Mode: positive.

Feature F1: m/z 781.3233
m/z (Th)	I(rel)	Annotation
781.323	1.000	precursor
721.305	0.130
722.300	0.079
661.289	0.049	C34H45O13+
467.222	0.040
541.236	0.038
779.678	0.036
339.200	0.035	C15H31O8+
465.306	0.034	C23H45O9+
664.314	0.034
144.076	0.031
272.173	0.031
357.204	0.031
343.198	0.031	C14H31O9+
Assignment: Ion formula probably C36H54NaO17+. A better scan would help confirm this. Retention 234 s.

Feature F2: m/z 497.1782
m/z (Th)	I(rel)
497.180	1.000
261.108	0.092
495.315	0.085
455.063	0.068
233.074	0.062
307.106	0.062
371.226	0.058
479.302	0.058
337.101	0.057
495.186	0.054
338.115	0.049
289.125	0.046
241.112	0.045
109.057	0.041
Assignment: Ion formula C25H30NaO9+; adduct and structure open. A better scan would help confirm this. Retention 234 s.

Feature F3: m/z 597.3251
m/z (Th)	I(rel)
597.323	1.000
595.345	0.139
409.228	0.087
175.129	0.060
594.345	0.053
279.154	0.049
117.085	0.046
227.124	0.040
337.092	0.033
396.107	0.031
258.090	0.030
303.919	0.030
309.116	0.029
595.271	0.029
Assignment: Ion formula C29H50NaO11+; adduct and structure open. A better scan would help confirm this. Retention 235 s.

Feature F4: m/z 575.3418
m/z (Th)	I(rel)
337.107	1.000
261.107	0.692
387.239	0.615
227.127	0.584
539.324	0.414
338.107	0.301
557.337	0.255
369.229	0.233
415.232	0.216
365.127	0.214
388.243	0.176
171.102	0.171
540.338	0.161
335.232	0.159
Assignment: Ion formula probably C29H51O11+. A better scan would help confirm this. Retention 236 s.

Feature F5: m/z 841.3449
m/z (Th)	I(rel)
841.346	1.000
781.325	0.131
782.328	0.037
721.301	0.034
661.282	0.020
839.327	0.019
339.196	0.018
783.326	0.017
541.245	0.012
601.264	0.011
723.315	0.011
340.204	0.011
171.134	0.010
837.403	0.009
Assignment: Neutral losses: C2H4O2 to 781.325, C6H12O6 to 661.282. Retention 237 s.

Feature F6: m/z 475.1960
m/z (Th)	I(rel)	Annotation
149.057	1.000	C9H9O2+
117.087	0.389
193.084	0.363	C11H13O3+
150.062	0.197
163.076	0.138	C10H11O2+
473.365	0.122
341.100	0.093	C19H17O6+
175.093	0.082
262.118	0.082
455.320	0.062
473.243	0.061
149.020	0.059
238.134	0.059
473.212	0.059
Assignment: C25H31O9+; most likely C25H30O9 as [M+H]+. No structure assigned. Likely class: Benzene and substituted derivatives. A better scan would help confirm this. Retention 237 s.

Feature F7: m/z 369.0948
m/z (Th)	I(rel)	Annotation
217.045	1.000	C10H10NaO4+
369.093	0.480	precursor
367.140	0.208
149.058	0.175
367.212	0.124
218.042	0.114
349.256	0.072
155.065	0.045	C6H12NaO3+
307.190	0.042
229.042	0.041
327.080	0.041	C16H16NaO6+
292.096	0.036
153.033	0.034
191.090	0.034
Assignment: Ion formula probably C18H18NaO7+. A better scan would help confirm this. Retention 237 s.

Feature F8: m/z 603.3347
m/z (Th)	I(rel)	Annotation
415.232	1.000	C21H35O8+
227.126	0.533	C12H19O4+
397.224	0.491	C21H33O7+
585.327	0.465	C30H49O11+
365.136	0.269
567.322	0.244
416.239	0.199
586.330	0.198
398.234	0.171
189.111	0.157	C9H17O4+
379.210	0.143	C21H31O6+
228.132	0.090
245.136	0.090	C12H21O5+
568.318	0.089
Assignment: Ion formula probably C30H51O12+. Retention 238 s.

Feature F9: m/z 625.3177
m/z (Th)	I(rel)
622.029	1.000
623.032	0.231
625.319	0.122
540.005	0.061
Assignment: Ion formula probably C30H50NaO12+. Another ion of the same compound would help confirm this. Much of the strong signal is not assigned to this ion. Retention 238 s.

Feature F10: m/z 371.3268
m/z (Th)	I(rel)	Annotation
268.263	1.000	C17H34NO+
269.266	0.158
371.329	0.109	precursor
Assignment: Ion formula probably C21H43N2O3+. Retention 242 s.

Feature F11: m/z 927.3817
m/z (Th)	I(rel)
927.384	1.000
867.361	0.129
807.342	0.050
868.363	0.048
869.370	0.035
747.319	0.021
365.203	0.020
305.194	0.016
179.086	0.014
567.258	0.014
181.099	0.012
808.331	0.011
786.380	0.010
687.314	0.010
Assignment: Neutral losses: C2H4O2 to 867.361, C6H12O6 to 747.319. Retention 242 s.

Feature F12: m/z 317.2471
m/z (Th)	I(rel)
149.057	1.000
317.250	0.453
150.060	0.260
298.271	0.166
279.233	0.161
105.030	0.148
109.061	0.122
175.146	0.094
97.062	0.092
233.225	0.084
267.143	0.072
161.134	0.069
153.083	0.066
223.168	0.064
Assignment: Ion formula probably C21H33O2+. Much of the strong signal is not assigned to this ion. Retention 242 s.

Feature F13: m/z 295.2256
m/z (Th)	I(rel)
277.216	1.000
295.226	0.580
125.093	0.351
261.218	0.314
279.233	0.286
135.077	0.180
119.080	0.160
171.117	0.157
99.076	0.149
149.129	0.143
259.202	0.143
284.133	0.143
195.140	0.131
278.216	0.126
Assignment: Ion formula probably C18H31O3+. Retention 242 s.

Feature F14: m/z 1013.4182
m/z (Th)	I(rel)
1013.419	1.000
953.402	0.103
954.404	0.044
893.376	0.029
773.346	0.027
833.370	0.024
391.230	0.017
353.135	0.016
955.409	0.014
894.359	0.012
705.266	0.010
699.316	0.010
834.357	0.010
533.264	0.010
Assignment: Ion formula probably C46H70NaO23+. A better scan would help confirm this. Retention 245 s.

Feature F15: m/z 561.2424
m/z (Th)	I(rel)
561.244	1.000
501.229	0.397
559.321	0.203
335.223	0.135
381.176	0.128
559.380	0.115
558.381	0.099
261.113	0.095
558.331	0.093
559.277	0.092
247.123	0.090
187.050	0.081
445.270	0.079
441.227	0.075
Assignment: Neutral losses: C6H12O6 to 381.176. Retention 245 s.

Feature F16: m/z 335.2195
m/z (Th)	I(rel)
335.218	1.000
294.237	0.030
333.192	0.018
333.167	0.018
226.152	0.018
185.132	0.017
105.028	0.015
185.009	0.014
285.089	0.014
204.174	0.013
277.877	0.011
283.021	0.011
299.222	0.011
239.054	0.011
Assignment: Ion formula probably C18H32NaO4+. A better scan would help confirm this. Retention 245 s.

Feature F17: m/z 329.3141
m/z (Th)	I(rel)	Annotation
268.263	1.000	C17H34NO+
329.316	0.277	precursor
269.264	0.190
Assignment: Likely N,N-dimethyl-3-(tetradecanoylamino)propan-1-amine oxide, CCCCCCCCCCCCCC(=O)NCCC[N+](C)(C)[O-] or a close isomer (C19H40N2O2, [M+H]+). Retention 253 s.
Structure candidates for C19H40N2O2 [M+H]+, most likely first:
  N,N-dimethyl-3-(tetradecanoylamino)propan-1-amine oxide, CCCCCCCCCCCCCC(=O)NCCC[N+](C)(C)[O-] 74%
  other 26%

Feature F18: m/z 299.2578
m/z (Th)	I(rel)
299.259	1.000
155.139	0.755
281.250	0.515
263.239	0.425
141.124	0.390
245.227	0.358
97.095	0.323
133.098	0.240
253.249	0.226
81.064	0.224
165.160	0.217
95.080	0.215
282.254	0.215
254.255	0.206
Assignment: Ion formula probably C18H35O3+. Much of the strong signal is not assigned to this ion. Retention 254 s.

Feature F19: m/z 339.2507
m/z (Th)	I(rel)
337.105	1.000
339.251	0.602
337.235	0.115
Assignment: Ion formula probably C18H36NaO4+. Retention 254 s.

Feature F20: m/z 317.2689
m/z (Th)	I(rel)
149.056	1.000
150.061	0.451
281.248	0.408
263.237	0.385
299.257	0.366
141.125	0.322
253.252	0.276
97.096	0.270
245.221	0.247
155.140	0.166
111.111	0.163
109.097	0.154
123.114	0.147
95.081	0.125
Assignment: Ion formula C18H37O4+; adduct and structure open. Another ion of the same compound would help confirm this. Much of the strong signal is not assigned to this ion. Retention 255 s.

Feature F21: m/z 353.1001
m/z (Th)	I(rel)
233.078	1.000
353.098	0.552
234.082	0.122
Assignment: C18H18NaO6+; most likely C18H18O6 as [M+Na]+. No structure assigned. Retention 256 s.
Structure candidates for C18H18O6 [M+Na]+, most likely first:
  O=C(OCCOCCOC(=O)c1ccccc1O)c1ccccc1 (in silico) 22%
  other 78%

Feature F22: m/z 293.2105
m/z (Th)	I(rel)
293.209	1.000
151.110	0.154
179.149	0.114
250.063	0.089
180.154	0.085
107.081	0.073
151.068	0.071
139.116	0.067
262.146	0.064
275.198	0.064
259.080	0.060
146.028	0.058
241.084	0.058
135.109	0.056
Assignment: Ion formula probably C18H29O3+. Retention 256 s.

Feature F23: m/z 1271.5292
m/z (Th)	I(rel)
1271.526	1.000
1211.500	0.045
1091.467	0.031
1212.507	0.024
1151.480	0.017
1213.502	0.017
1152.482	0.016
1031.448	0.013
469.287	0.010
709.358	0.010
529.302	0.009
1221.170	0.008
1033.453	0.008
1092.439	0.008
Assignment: Neutral losses: C2H4O2 to 1211.500, C6H12O6 to 1091.467. Retention 256 s.

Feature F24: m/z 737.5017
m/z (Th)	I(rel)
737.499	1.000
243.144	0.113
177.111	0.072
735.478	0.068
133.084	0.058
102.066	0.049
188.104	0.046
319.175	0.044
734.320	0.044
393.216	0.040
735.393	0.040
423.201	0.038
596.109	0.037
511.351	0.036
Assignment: Ion formula probably C36H74NaO13+. Another ion of the same compound would help confirm this. Retention 257 s.

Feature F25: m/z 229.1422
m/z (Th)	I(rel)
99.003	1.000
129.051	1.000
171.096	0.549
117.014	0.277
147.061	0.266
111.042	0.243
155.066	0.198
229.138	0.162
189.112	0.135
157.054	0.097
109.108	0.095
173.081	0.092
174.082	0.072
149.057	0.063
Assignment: Ion formula C12H21O4+; adduct and structure open. A better scan would help confirm this. Much of the strong signal is not assigned to this ion. Retention 258 s.

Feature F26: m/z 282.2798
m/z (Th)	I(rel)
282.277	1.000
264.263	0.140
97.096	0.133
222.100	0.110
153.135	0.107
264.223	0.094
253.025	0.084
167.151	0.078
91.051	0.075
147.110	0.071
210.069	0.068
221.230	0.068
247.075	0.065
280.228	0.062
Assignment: Ion formula probably C18H36NO+. A better scan would help confirm this. Retention 259 s.

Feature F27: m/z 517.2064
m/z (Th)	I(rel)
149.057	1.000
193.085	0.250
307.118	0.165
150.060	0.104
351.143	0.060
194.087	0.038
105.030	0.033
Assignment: Ion formula probably C27H33O10+. Another ion of the same compound would help confirm this. Much of the strong signal is not assigned to this ion. Retention 262 s.

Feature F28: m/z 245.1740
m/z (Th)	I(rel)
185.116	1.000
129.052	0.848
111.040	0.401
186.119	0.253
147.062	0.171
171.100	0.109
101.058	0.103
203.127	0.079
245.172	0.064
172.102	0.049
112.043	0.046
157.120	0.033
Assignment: C13H25O4+; most likely C13H24O4 as [M+H]+. No structure assigned. Much of the strong signal is not assigned to this ion. Retention 263 s.

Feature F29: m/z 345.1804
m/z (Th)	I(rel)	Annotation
345.180	1.000	precursor
163.074	0.147	C10H11O2+
289.117	0.071	C15H17N2O4+
105.028	0.027	C2H5N2O3+
327.078	0.024
290.123	0.010
282.280	0.009
343.370	0.009
343.329	0.009
328.333	0.008
193.100	0.007	C15H13+
324.657	0.007
106.034	0.007
165.052	0.007
Assignment: Ion formula probably C19H25N2O4+. Retention 264 s.

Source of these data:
Organism or sample type: Homo sapiens
Acquired on: maXis
Sample metadata: clinical group: healthy; material: skin
Study: DrugMetabolism
Tags: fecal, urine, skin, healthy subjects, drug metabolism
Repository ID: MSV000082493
